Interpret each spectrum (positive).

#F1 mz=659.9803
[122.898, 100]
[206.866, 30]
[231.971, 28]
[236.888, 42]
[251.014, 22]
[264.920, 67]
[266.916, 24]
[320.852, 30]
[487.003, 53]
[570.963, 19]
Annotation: Reads as inorganic or metal-containing ion. Confidence 0.65. tR 0.3 min.

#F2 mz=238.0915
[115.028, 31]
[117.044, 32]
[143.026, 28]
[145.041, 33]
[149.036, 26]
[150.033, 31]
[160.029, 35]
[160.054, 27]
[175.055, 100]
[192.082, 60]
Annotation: No confident formula. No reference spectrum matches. tR 0.5 min.

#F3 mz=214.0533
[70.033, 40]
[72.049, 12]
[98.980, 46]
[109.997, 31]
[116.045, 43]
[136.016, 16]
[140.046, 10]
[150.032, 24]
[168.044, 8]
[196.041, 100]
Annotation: Ion formula probably C9H12NO3S+. The call may need more than this one scan. Much of the strong signal is not assigned to this ion. tR 0.6 min.

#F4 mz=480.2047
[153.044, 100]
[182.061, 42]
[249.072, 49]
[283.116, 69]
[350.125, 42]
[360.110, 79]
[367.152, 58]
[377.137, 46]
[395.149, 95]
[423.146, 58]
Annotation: Reads as calcium adduct ion (CaC18H38N3O7S+). Confidence 0.62. tR 0.9 min.

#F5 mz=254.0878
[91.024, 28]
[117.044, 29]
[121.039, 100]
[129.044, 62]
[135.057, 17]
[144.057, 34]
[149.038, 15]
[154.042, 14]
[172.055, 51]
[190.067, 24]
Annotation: Fragments with one fitting formula: 129.044 C8H5N2+, 117.044 C7H5N2+. No confident formula. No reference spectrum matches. tR 1.1 min.

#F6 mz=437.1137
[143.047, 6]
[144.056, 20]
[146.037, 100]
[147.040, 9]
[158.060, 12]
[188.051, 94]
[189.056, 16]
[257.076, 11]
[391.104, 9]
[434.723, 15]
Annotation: Ranked ion formulas (unconfirmed): C18H21N4O7S+ 0.30. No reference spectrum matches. tR 1.4 min.

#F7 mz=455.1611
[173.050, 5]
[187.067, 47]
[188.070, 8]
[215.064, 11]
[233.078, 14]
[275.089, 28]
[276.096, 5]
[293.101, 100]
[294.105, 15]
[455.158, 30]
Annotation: Ranked ion formulas (unconfirmed): C19H27N4O7S+ 0.09. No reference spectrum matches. tR 1.5 min.

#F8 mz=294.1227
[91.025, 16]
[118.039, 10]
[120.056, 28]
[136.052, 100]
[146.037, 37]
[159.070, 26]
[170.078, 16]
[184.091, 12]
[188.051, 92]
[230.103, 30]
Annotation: Fragments with one fitting formula: 120.056 C6H6N3+, 118.039 C6H4N3+. No confident formula. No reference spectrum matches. tR 1.6 min.

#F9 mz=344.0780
[202.089, 17]
[239.052, 14]
[250.047, 56] C12H10O6+•
[267.050, 100] C12H11O7+ (C5H3N lost)
[268.052, 15]
[280.059, 38] C16H10NO4+ (CH2O2 + H2O lost)
[282.075, 94] C16H12NO4+ (CH2O3 lost)
[283.077, 11]
[308.054, 68] C17H10NO5+ (2 H2O lost)
[326.066, 18] C17H12NO6+ (H2O lost)
Annotation: C17H14NO7+; most likely C17H13NO7 as [M+H]+. No structure assigned. Confidence 0.77. tR 2.0 min.
Candidates for C17H13NO7 [M+H]+, with the chance of each: COc1cccc2c1cc(N(O)O)c1c(C(=O)O)cc3c(c12)OCO3: 0.07; COc1ccc2cc(N(O)O)c3c(C(=O)O)cc4c(c3c2c1)OCO4: 0.04; COc1c(N(O)O)c2c(C(=O)O)cc3c(c2c2ccccc12)OCO3: 0.03; something else: 0.86

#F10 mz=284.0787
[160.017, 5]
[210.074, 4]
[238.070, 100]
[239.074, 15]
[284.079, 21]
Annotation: Ranked ion formulas (unconfirmed): C12H14NO7+ 0.26. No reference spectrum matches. tR 2.3 min.

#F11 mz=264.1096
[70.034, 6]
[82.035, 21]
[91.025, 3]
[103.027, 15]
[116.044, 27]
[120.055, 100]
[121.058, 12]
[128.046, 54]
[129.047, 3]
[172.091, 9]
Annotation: Fragments with one fitting formula: 120.055 C6H6N3+. Ranked ion formulas (unconfirmed): C11H14N5O3+ 0.14. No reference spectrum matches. tR 2.5 min.

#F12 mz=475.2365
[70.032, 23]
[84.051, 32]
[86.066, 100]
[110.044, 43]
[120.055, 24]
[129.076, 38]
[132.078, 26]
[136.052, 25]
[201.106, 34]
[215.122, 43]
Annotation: Fragments with one fitting formula: 120.055 C6H6N3+. No confident formula. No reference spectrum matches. tR 2.6 min.

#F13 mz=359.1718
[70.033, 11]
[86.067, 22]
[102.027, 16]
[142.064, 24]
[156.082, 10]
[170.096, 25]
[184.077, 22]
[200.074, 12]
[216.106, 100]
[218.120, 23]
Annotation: Fragments with one fitting formula: 170.096 C12H12N+, 142.064 C10H8N+. No confident formula. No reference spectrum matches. tR 2.7 min.

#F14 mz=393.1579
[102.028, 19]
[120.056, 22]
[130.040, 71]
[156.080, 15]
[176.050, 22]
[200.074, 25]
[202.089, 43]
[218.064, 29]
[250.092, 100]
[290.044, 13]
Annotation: Fragments with one fitting formula: 156.080 C11H10N+. No confident formula. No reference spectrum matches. tR 2.9 min.

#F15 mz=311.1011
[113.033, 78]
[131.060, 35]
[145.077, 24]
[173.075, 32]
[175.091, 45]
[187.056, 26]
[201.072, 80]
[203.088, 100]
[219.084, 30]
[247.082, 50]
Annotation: Fragments with one fitting formula: 131.060 C8H7N2+. No confident formula. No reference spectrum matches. tR 3.1 min.

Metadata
Organism or sample type: Cortinarius alboviolaceus
Instrument: impact HD
This injection: extract: methanol; setting: wild collected, mushroom festival, rural; material: mushroom fruiting body tissue
Title: Mount Pisgah Mushrooms 2019 Samples
Tags: Mushrooms, Mount Pisgah
Repository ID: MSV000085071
